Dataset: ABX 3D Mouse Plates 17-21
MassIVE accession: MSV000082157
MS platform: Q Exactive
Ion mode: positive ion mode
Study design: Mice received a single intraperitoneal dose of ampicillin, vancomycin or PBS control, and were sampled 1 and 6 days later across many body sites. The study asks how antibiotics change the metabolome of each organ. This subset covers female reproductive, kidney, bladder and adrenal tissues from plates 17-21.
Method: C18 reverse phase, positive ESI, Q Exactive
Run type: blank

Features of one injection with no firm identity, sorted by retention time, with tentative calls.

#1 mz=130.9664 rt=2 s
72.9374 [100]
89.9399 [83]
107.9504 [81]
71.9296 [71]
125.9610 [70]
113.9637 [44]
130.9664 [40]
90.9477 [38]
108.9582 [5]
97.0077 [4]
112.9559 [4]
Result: Reads as inorganic or metal-containing ion.

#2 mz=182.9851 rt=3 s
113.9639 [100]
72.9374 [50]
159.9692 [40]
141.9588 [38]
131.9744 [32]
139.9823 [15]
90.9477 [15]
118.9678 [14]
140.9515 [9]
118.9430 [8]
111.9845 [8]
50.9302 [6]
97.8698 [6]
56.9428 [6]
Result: Reads as inorganic or metal-containing ion.

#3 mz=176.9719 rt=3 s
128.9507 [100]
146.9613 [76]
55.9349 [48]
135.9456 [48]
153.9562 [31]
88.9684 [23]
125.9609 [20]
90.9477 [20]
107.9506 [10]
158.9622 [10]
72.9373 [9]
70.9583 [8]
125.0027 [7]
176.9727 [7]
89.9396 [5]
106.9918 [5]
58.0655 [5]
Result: Reads as inorganic or metal-containing ion.

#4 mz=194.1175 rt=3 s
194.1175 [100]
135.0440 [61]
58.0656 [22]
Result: Tentatively (4-carboxyphenyl)methyl-trimethylazanium, C[N+](C)(C)Cc1ccc(C(=O)O)cc1 (C11H16NO2, [M]+).
Structure candidates for C11H16NO2 [M]+, most likely first: (4-carboxyphenyl)methyl-trimethylazanium, C[N+](C)(C)Cc1ccc(C(=O)O)cc1 (0.58) | (3-carboxyphenyl)methyl-trimethylazanium, C[N+](C)(C)Cc1cccc(C(=O)O)c1 (0.06) | none of these (0.36)
Peak formulas, by exact mass: 58.0656 = C3H8N+ | 135.0440 = C8H7O2+ (C3H9N lost) | 194.1175 = precursor

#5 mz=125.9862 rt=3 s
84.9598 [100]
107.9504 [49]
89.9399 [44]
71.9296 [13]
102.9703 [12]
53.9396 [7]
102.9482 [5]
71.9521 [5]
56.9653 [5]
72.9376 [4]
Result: Reads as inorganic or metal-containing ion.

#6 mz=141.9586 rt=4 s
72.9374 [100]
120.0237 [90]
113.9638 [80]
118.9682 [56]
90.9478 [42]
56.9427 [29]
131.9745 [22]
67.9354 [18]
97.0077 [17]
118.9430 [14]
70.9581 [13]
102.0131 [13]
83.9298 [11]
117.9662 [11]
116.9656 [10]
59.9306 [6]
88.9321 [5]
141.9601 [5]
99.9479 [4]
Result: Reads as inorganic or metal-containing ion.

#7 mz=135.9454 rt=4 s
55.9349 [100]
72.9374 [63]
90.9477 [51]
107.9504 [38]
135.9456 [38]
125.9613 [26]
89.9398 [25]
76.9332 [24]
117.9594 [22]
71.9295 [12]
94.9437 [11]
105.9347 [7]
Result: Reads as inorganic or metal-containing ion.

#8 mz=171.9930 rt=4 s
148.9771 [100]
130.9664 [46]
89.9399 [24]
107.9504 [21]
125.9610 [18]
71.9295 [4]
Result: Reads as inorganic or metal-containing ion.

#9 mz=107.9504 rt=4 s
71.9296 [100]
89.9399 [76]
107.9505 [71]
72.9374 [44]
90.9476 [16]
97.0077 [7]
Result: Reads as inorganic or metal-containing ion.

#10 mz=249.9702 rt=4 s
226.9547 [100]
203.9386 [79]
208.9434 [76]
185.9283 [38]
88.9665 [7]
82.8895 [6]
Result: Reads as inorganic or metal-containing ion.

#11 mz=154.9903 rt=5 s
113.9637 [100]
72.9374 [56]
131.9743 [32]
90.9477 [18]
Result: Reads as inorganic or metal-containing ion.

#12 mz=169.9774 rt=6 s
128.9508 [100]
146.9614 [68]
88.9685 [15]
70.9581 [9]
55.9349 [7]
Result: Reads as inorganic or metal-containing ion.

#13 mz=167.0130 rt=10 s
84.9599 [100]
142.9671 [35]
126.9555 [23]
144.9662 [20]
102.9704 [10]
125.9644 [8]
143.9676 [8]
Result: Reads as inorganic or metal-containing ion.

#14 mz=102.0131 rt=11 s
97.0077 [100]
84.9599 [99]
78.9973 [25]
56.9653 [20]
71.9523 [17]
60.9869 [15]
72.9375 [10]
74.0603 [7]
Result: Reads as inorganic or metal-containing ion.

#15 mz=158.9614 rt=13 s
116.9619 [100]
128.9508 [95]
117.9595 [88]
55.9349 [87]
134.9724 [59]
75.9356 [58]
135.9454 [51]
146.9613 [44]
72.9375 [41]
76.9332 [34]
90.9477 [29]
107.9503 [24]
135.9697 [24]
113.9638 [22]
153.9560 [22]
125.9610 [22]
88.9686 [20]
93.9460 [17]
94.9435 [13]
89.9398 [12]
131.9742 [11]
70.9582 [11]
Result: Reads as inorganic or metal-containing ion.

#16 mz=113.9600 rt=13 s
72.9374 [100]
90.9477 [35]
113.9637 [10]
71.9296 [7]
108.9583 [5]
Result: Reads as inorganic or metal-containing ion.

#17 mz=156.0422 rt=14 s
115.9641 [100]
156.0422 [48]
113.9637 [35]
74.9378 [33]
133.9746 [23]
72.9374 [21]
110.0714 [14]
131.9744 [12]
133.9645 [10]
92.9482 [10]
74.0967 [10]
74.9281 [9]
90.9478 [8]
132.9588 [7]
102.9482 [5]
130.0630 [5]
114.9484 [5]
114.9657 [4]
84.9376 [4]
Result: Reads as inorganic or metal-containing ion.

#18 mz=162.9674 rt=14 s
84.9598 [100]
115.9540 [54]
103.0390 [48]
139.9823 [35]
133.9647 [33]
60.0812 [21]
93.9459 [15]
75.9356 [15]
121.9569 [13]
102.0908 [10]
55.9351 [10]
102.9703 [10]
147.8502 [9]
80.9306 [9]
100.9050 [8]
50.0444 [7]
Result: Reads as inorganic or metal-containing ion.

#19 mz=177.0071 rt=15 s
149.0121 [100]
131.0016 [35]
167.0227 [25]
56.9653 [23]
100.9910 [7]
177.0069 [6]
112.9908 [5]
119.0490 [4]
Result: Probably not a sample metabolite as such: calcium adduct ion, CaC4H9O5+.

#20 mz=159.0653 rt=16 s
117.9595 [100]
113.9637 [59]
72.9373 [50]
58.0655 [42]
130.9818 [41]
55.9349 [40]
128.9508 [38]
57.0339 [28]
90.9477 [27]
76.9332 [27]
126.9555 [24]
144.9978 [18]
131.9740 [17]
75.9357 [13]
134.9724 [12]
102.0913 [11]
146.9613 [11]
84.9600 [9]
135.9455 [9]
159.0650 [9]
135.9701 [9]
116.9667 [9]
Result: Reads as inorganic or metal-containing ion.

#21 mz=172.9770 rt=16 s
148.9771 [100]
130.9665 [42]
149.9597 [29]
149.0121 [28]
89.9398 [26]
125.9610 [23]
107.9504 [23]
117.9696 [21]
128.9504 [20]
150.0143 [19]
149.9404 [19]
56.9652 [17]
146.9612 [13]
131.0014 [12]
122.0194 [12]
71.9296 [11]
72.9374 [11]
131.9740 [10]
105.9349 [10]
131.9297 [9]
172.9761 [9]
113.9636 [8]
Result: Reads as inorganic or metal-containing ion.

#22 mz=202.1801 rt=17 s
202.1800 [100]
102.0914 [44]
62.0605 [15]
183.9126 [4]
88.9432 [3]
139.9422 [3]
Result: Tentatively 4-Hydroxy-1-(2-hydroxyethyl)-2,2,6,6-tetramethylpiperidine, CC1(C)CC(O)CC(C)(C)N1CCO (C11H23NO2, [M+H]+).
Structure candidates for C11H23NO2 [M+H]+, most likely first: 4-Hydroxy-1-(2-hydroxyethyl)-2,2,6,6-tetramethylpiperidine, CC1(C)CC(O)CC(C)(C)N1CCO (0.65) | none of these (0.35)
Peak formulas, by exact mass: 62.0605 = C2H8NO+ | 102.0914 = C5H12NO+ | 202.1800 = precursor
